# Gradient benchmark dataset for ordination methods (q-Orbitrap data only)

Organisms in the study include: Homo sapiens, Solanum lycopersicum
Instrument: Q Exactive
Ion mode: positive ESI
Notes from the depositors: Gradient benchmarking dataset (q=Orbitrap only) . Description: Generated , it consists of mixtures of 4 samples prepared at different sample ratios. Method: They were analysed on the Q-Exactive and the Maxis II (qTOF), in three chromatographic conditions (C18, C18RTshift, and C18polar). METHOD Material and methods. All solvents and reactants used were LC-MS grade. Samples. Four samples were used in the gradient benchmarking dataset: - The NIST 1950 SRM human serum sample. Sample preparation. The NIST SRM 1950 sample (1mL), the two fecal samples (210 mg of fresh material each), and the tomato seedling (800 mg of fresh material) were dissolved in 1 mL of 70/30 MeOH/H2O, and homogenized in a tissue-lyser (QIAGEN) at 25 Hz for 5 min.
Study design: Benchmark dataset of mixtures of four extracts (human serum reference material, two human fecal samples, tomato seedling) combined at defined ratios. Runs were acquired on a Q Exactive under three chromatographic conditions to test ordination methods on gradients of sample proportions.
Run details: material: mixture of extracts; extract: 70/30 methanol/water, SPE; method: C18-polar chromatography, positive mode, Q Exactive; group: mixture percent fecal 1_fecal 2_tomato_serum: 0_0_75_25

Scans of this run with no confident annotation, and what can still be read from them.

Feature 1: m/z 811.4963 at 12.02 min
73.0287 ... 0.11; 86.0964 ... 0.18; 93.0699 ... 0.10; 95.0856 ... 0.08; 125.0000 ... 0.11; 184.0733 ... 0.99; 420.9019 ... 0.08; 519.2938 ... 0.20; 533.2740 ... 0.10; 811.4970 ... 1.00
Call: Fragments with one fitting formula: 95.0856 C7H11+, 93.0699 C7H9+, 86.0964 C5H12N+, 73.0287 C3H5O2+.

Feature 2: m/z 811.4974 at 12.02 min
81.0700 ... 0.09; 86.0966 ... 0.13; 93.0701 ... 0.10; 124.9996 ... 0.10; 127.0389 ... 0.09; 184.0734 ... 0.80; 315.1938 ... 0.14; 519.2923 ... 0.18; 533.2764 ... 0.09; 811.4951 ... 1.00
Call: Fragments with one fitting formula: 127.0389 C6H7O3+, 93.0701 C7H9+, 86.0966 C5H12N+, 81.0700 C6H9+.

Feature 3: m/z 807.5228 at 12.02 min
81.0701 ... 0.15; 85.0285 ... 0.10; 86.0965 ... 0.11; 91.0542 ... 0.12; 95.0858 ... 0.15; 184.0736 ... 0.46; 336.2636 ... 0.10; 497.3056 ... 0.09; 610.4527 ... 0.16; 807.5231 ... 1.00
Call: Fragments with one fitting formula: 95.0858 C7H11+, 91.0542 C7H7+, 86.0965 C5H12N+, 85.0285 C4H5O2+, 81.0701 C6H9+. Often a marker: 91.0542 (benzyl or tropylium); isomers are possible.

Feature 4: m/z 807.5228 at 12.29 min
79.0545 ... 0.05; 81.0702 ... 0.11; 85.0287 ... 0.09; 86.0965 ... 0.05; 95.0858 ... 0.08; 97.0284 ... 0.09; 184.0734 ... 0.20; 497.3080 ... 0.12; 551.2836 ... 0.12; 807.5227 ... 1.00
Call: Fragments with one fitting formula: 97.0284 C5H5O2+, 95.0858 C7H11+, 86.0965 C5H12N+, 85.0287 C4H5O2+, 81.0702 C6H9+, 79.0545 C6H7+.

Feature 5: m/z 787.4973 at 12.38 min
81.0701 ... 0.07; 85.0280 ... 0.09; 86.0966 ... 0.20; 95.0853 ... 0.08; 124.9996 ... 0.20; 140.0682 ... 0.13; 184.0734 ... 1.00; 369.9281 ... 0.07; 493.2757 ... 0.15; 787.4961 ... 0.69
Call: Fragments with one fitting formula: 95.0853 C7H11+, 86.0966 C5H12N+, 85.0280 C4H5O2+, 81.0701 C6H9+.

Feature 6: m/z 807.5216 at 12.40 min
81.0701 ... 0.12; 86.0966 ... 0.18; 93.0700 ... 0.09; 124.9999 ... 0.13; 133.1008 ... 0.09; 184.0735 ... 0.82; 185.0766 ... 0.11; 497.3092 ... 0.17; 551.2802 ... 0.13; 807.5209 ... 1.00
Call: Fragments with one fitting formula: 133.1008 C10H13+, 93.0700 C7H9+, 86.0966 C5H12N+, 81.0701 C6H9+.

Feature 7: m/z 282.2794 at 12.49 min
81.0702 ... 0.25 <C6H9+>; 83.0857 ... 0.51 <C6H11+>; 93.0698 ... 0.20 <C7H9+>; 95.0856 ... 0.30 <C7H11+>; 97.1012 ... 0.58 <C7H13+>; 109.1013 ... 0.25 <C8H13+>; 135.1170 ... 0.24 <C10H15+>; 247.2427 ... 0.29 <C18H31+ (loss of H2O + NH3)>; 265.2532 ... 0.36 <C18H33O+ (loss of NH3)>; 282.2787 ... 1.00 <C18H36NO+ precursor>
Call: Tentatively the lipid FA 18:1 amide (C18H35NO, [M+H]+).

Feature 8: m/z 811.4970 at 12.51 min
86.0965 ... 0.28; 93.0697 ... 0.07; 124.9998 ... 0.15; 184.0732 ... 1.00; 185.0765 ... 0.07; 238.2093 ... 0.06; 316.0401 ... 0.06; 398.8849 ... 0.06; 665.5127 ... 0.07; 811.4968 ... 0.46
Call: Fragments with one fitting formula: 93.0697 C7H9+, 86.0965 C5H12N+.

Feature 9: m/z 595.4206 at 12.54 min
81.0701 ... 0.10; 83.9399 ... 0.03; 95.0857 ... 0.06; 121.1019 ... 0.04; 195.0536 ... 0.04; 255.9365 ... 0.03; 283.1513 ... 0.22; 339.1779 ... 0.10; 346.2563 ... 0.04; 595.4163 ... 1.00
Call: Fragments with one fitting formula: 95.0857 C7H11+, 81.0701 C6H9+.

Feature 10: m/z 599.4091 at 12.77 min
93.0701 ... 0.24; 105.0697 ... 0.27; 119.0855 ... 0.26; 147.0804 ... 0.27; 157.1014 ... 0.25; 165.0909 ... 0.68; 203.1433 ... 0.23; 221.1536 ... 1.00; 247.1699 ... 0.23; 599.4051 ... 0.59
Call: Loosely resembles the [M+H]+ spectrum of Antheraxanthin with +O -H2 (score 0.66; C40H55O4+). Formula candidates: C40H55O4+ (score 0.71, explains 100%); C33H60O7P+ (score 0.12, explains 100%); C32H59N2O6S+ (score 0.12, explains 100%). The first would be C40H54O4 as [M+H]+. Under C40H55O4+: main product ions: 247.1699 C16H23O2+, 221.1536 C14H21O2+, 203.1433 C14H19O+, 165.0909 C10H13O2+, 157.1014 C12H13+, 147.0804 C10H11O+, 119.0855 C9H11+, 105.0697 C8H9+, 93.0701 C7H9+.

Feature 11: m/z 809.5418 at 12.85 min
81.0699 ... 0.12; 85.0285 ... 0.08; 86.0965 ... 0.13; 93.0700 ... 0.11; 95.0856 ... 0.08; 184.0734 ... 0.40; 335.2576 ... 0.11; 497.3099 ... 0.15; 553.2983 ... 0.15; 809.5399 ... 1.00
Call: Fragments with one fitting formula: 95.0856 C7H11+, 93.0700 C7H9+, 86.0965 C5H12N+, 85.0285 C4H5O2+, 81.0699 C6H9+.

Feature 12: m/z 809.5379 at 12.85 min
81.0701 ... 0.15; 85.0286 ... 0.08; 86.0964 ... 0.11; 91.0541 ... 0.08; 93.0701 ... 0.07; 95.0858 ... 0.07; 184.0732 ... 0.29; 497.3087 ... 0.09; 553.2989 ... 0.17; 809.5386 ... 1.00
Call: Fragments with one fitting formula: 95.0858 C7H11+, 93.0701 C7H9+, 91.0541 C7H7+, 86.0964 C5H12N+, 85.0286 C4H5O2+, 81.0701 C6H9+. Often a marker: 91.0541 (benzyl or tropylium); isomers are possible.

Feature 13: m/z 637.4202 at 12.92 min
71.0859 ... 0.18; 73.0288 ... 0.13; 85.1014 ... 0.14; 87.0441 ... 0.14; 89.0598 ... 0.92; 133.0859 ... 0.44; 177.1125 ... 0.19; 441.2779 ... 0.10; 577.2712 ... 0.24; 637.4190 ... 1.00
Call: Formula candidates: C34H63NaO7P+ (score 0.10, explains 80%). Fragments with one fitting formula: 133.0859 C6H13O3+, 89.0598 C4H9O2+, 87.0441 C4H7O2+, 85.1014 C6H13+, 73.0288 C3H5O2+, 71.0859 C5H11+. Often a marker: 133.0859 (polyethylene glycol unit), 89.0598 (polyethylene glycol unit); isomers are possible.

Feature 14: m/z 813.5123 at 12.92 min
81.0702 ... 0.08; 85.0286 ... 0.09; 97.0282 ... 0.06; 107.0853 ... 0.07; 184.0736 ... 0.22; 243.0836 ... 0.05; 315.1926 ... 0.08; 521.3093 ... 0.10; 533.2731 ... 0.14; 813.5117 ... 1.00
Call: Fragments with one fitting formula: 107.0853 C8H11+, 97.0282 C5H5O2+, 85.0286 C4H5O2+, 81.0702 C6H9+.

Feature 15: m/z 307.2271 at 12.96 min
79.0544 ... 0.51 <C6H7+>; 81.0701 ... 0.72 <C6H9+>; 90.9768 ... 0.73; 93.0700 ... 0.69 <C7H9+>; 95.0855 ... 0.68 <C7H11+>; 107.0856 ... 0.25 <C8H11+>; 109.1012 ... 0.33 <C8H13+>; 121.1011 ... 0.27; 135.1165 ... 0.32 <C10H15+>; 307.2260 ... 1.00 <C19H31O3+ precursor>
Call: The ion is C19H31O3+.

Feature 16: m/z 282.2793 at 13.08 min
71.0859 ... 0.18 <C5H11+>; 81.0701 ... 0.25 <C6H9+>; 83.0857 ... 0.63 <C6H11+>; 95.0856 ... 0.31 <C7H11+>; 97.1013 ... 0.42 <C7H13+>; 121.1012 ... 0.25; 135.1166 ... 0.24 <C10H15+>; 247.2420 ... 0.34 <C18H31+ (loss of H2O + NH3)>; 265.2525 ... 0.27 <C18H33O+ (loss of NH3)>; 282.2789 ... 1.00 <C18H36NO+ precursor>
Call: Tentatively the lipid FA 18:1 amide (C18H35NO, [M+H]+).

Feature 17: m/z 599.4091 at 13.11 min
93.0700 ... 0.21 <C7H9+>; 105.0700 ... 0.21 <C8H9+>; 119.0856 ... 0.28 <C9H11+>; 133.1012 ... 0.20 <C10H13+>; 145.1008 ... 0.21 <C11H13+>; 147.0804 ... 0.33 <C10H11O+>; 165.0912 ... 0.72 <C10H13O2+>; 203.1432 ... 0.21 <C14H19O+>; 221.1536 ... 1.00 <C14H21O2+>; 599.4113 ... 0.51 <C40H55O4+ precursor>
Call: Ion formula probably C40H55O4+.

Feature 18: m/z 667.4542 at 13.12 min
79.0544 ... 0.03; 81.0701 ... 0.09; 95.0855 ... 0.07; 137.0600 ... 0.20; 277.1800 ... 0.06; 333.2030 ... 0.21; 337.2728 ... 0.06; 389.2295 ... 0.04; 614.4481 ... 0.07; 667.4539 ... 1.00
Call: Fragments with one fitting formula: 137.0600 C8H9O2+, 95.0855 C7H11+, 81.0701 C6H9+, 79.0544 C6H7+.

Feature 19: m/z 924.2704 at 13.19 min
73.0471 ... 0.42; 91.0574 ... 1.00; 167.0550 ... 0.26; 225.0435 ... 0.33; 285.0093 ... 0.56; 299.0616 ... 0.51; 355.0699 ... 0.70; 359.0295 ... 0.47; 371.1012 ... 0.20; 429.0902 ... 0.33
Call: Reads as siloxane background ion.

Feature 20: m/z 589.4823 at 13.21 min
81.0700 ... 0.62 <C6H9+>; 93.0699 ... 0.41 <C7H9+>; 95.0857 ... 0.48 <C7H11+>; 105.0698 ... 0.41 <C8H9+>; 119.0854 ... 0.41 <C9H11+>; 133.1011 ... 0.42 <C10H13+>; 177.0546 ... 0.77 <C10H9O3+>; 259.2054 ... 0.70 <C18H27O+>; 313.2737 ... 1.00 <C19H37O3+>; 333.2429 ... 0.39 <C21H33O3+>
Call: C37H65O5+; most likely C37H64O5 as [M+H]+. No structure assigned. This scan alone may not settle the call.

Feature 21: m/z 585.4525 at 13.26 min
79.0544 ... 0.31 <C6H7+>; 81.0701 ... 0.55 <C6H9+>; 93.0700 ... 0.40 <C7H9+>; 95.0856 ... 0.55 <C7H11+>; 107.0855 ... 0.30 <C8H11+>; 109.1012 ... 0.31 <C8H13+>; 119.0855 ... 0.28 <C9H11+>; 121.1012 ... 0.30; 133.1012 ... 0.31 <C10H13+>; 585.4510 ... 1.00 <C37H61O5+ precursor>
Call: Ion formula probably C37H61O5+.

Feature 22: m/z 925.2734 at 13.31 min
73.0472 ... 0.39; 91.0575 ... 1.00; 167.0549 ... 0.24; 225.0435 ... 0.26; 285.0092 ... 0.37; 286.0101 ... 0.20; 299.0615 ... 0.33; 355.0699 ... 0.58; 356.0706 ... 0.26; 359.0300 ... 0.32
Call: Reads as siloxane background ion.

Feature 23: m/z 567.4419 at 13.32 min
79.0544 ... 0.31 <C6H7+>; 81.0701 ... 0.38 <C6H9+>; 93.0700 ... 0.39 <C7H9+>; 95.0856 ... 0.32 <C7H11+>; 105.0699 ... 0.20 <C8H9+>; 109.1012 ... 0.17 <C8H13+>; 119.0855 ... 0.24 <C9H11+>; 121.1012 ... 0.28; 133.1011 ... 0.21 <C10H13+>; 567.4401 ... 1.00 <C37H59O4+ precursor>
Call: Ion formula probably C37H59O4+.

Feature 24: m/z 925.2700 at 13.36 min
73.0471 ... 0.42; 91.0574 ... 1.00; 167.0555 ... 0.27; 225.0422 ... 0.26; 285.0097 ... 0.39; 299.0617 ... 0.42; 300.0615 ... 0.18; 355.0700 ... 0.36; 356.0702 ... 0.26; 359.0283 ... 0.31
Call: Reads as siloxane background ion.

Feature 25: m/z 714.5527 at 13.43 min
81.0701 ... 0.07 <C6H9+>; 94.0653 ... 0.13 <C6H8N+>; 95.0857 ... 0.06 <C7H11+>; 250.2520 ... 0.07 <C17H32N+>; 262.2529 ... 1.00 <C18H32N+>; 272.2583 ... 0.06 <C16H34NO2+>; 280.2646 ... 0.07; 504.4798 ... 0.08; 516.4773 ... 0.21 <C34H62NO2+>; 534.4881 ... 0.09 <C34H64NO3+>
Call: C40H76NO9+; most likely C40H75NO9 as [M+H]+. No structure assigned.

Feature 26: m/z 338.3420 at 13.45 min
71.0858 ... 0.28 <C5H11+>; 81.0701 ... 0.39 <C6H9+>; 83.0857 ... 0.51 <C6H11+>; 95.0855 ... 0.41 <C7H11+>; 97.1012 ... 0.52 <C7H13+>; 111.1167 ... 0.24 <C8H15+>; 121.1013 ... 0.23; 303.3020 ... 0.26; 321.3148 ... 0.28 <C22H41O+ (loss of NH3)>; 338.3412 ... 1.00 <C22H44NO+ precursor>
Call: C22H44NO+; most likely C22H43NO as [M+H]+. No structure assigned. Class: Fatty Acyls.

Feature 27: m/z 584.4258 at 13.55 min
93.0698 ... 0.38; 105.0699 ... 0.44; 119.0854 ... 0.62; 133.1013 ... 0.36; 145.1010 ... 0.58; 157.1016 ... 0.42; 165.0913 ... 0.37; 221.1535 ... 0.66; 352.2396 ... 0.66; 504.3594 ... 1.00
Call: Fragments with one fitting formula: 165.0913 C10H13O2+, 157.1016 C12H13+, 145.1010 C11H13+, 133.1013 C10H13+, 119.0854 C9H11+, 105.0699 C8H9+, 93.0698 C7H9+.

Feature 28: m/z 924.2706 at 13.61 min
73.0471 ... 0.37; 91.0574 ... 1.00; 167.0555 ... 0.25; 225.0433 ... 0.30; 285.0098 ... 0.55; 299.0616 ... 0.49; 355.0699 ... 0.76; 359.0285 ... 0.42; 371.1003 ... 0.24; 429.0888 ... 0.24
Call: Reads as siloxane background ion.

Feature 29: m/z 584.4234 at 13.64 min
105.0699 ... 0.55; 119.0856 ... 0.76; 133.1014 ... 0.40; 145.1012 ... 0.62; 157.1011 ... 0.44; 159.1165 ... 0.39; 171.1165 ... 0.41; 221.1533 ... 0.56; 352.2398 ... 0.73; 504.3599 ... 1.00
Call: Formula candidates: C36H59NO3P+ (score 0.13, explains 100%). Fragments with one fitting formula: 171.1165 C13H15+, 159.1165 C12H15+, 157.1011 C12H13+, 145.1012 C11H13+, 133.1014 C10H13+, 119.0856 C9H11+, 105.0699 C8H9+.

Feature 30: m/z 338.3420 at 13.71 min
71.0859 ... 0.28 <C5H11+>; 81.0701 ... 0.44 <C6H9+>; 83.0857 ... 0.62 <C6H11+>; 95.0856 ... 0.40 <C7H11+>; 97.1012 ... 0.66 <C7H13+>; 111.1167 ... 0.25 <C8H15+>; 135.1167 ... 0.27 <C10H15+>; 303.3042 ... 0.31 <C22H39+ (loss of H2O + NH3)>; 321.3150 ... 0.36 <C22H41O+ (loss of NH3)>; 338.3414 ... 1.00 <C22H44NO+ precursor>
Call: C22H44NO+; most likely C22H43NO as [M+H]+. No structure assigned.
